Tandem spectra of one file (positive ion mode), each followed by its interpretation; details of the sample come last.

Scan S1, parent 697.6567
360.3258	100
184.8900	12
362.3284	11
313.0985	10
232.0864	9
351.2478	9
324.0125	8
218.9251	8
607.2464	8
359.0877	8
228.9586	8
564.2415	8
362.2060	7
352.1147	7
83.0852	7	C6H11+
135.0802	7	C9H11O+
310.9422	7
361.0593	7
361.3211	7
299.1469	6
505.8925	6
383.9982	6
266.9908	6
500.8781	6
681.0447	6
226.9529	6
433.1325	6
231.7804	5
ID: Composition C44H86N2NaO2+; not identified further. This scan alone may not settle the call. Estimated probability 0.93. Elutes at 6.5 min.

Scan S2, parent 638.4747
301.1413	100	C11H26O7P+
635.4354	12
302.1448	11
437.1949	6
90.9766	5
636.4271	5
570.1599	4
440.8049	4
137.0230	3
350.2030	3
361.3140	3
302.0935	3
184.8897	3
95.8899	3
615.0129	3
242.9491	3
635.3724	3
319.9722	3
361.1401	2
510.8813	2
303.1457	2
320.8579	2
362.8480	2
174.9575	2
296.8615	2
303.9548	2
349.2035	2
543.4229	2
ID: Tentative composition C33H69NO8P+. This scan alone may not settle the call. Estimated probability 0.78. Elutes at 6.5 min.

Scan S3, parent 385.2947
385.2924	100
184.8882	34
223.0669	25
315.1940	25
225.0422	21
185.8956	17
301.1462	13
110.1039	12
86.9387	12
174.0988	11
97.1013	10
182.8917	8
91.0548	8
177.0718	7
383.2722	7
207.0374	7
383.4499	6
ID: Likely siloxane background ion. This scan alone may not settle the call. Estimated probability 0.91. Elutes at 6.6 min.

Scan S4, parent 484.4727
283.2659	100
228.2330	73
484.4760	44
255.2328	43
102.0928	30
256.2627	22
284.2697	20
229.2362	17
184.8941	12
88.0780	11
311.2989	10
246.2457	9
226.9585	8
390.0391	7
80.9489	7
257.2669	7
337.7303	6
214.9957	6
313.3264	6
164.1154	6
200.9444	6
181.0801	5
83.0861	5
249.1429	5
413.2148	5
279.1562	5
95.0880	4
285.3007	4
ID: Tentative composition C30H62NO3+. This scan alone may not settle the call. Elutes at 6.6 min.

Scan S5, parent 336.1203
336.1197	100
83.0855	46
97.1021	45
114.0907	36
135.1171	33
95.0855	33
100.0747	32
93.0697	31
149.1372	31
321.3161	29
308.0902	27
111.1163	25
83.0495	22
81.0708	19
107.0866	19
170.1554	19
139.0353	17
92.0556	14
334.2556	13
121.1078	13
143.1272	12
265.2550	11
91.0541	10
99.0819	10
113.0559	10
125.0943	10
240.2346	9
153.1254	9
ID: Neutral losses: C2H4 to 308.0902. Small ions: 135.1171 C10H15+, 111.1163 C8H15+, 95.0855 C7H11+, 93.0697 C7H9+, 91.0541 C7H7+, 83.0855 C6H11+, 83.0495 C5H7O+, 81.0708 C6H9+. Often a marker: 91.0541 (benzyl or tropylium); isomers are possible. Elutes at 6.7 min.

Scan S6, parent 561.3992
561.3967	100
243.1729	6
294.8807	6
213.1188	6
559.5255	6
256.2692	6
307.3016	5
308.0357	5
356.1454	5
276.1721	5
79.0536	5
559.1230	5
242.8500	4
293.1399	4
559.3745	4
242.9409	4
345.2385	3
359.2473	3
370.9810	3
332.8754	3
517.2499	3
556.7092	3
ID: Tentative composition C28H58NaO9+. This scan alone may not settle the call. Elutes at 6.7 min.

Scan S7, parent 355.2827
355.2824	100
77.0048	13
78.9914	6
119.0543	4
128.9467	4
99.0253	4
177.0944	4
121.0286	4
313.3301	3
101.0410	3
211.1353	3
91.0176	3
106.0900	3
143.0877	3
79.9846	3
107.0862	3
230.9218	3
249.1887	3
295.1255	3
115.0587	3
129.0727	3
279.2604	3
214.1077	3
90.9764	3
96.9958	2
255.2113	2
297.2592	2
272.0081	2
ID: Tentative composition C21H39O4+. This scan alone may not settle the call. Elutes at 6.7 min.

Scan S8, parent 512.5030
256.2640	100	C16H34NO+
283.2646	76	C18H35O2+
512.5055	35	C32H66NO3+ (precursor)
257.2671	28
284.2693	14
274.2718	7
128.9548	6
88.0749	4
284.0150	3
107.0258	2
258.2750	2
264.9246	2
158.9657	2
102.0894	2
353.2638	2
443.3037	2
226.2500	2
172.9800	2
106.0894	2
303.8116	2
354.8232	2
124.0437	2
175.9977	2
333.2408	2
228.2299	2
317.2086	1
352.8292	1
407.8142	1
ID: Composition C32H66NO3+; not identified further. This scan alone may not settle the call. Estimated probability 0.94. Elutes at 6.7 min.

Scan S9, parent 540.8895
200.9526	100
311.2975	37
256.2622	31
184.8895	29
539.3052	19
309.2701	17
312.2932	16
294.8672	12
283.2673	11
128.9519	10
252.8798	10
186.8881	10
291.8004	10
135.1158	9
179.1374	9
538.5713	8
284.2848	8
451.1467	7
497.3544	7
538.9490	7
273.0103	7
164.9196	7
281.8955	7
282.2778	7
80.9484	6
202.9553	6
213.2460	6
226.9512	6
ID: Likely inorganic or metal-containing ion. This scan alone may not settle the call. Estimated probability 0.75. Elutes at 6.8 min.

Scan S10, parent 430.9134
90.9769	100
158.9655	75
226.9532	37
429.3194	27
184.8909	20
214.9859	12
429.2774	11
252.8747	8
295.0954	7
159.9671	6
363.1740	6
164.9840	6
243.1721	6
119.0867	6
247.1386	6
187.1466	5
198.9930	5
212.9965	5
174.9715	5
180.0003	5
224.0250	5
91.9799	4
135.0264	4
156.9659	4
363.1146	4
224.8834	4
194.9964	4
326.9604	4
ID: Likely inorganic or metal-containing ion. Estimated probability 0.80. Elutes at 6.8 min.

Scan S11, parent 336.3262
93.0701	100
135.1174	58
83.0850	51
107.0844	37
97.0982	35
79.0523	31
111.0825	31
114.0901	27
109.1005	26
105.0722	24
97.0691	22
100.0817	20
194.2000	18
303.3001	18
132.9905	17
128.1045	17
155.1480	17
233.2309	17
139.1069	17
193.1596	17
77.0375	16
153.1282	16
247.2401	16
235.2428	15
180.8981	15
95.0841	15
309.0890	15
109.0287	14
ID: Composition C22H42NO+; not identified further. Elutes at 6.8 min.

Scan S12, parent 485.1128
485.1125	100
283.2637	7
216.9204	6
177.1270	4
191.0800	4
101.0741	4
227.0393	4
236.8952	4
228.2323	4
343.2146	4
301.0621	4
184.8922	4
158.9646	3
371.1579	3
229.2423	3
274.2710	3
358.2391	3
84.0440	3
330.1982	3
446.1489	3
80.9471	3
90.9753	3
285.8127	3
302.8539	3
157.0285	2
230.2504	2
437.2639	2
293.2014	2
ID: Tentative composition C23H21F3N2NaO3S+. This ion alone may not settle the call. Elutes at 6.8 min.

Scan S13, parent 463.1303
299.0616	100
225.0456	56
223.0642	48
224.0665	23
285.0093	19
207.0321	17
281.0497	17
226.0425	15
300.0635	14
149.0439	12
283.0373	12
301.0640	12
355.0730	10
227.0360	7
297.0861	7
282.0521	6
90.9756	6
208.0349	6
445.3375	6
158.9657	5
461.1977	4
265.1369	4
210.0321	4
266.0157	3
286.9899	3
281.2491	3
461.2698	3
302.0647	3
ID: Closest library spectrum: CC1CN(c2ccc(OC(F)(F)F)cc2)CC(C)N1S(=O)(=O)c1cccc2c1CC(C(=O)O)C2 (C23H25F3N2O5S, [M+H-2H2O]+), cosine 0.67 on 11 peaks; too weak to name it. Elutes at 6.8 min.

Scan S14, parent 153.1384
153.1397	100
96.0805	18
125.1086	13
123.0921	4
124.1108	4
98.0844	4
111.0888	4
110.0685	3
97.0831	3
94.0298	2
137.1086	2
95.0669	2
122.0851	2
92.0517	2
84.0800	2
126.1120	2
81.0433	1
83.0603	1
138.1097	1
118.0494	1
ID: Composition C9H17N2+; not identified further. Elutes at 6.8 min.

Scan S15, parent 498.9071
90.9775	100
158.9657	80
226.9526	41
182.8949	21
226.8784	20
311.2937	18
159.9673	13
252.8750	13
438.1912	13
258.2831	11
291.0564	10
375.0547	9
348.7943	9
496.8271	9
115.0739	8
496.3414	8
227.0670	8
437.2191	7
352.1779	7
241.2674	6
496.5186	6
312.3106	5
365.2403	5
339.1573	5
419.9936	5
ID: Likely inorganic or metal-containing ion. This scan alone may not settle the call. Estimated probability 0.72. Elutes at 6.8 min.

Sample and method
Acquired on: maXis
Sample metadata: method: polar C18 reverse phase, positive ESI, maXis Q-ToF; run type: pooled QC
Project: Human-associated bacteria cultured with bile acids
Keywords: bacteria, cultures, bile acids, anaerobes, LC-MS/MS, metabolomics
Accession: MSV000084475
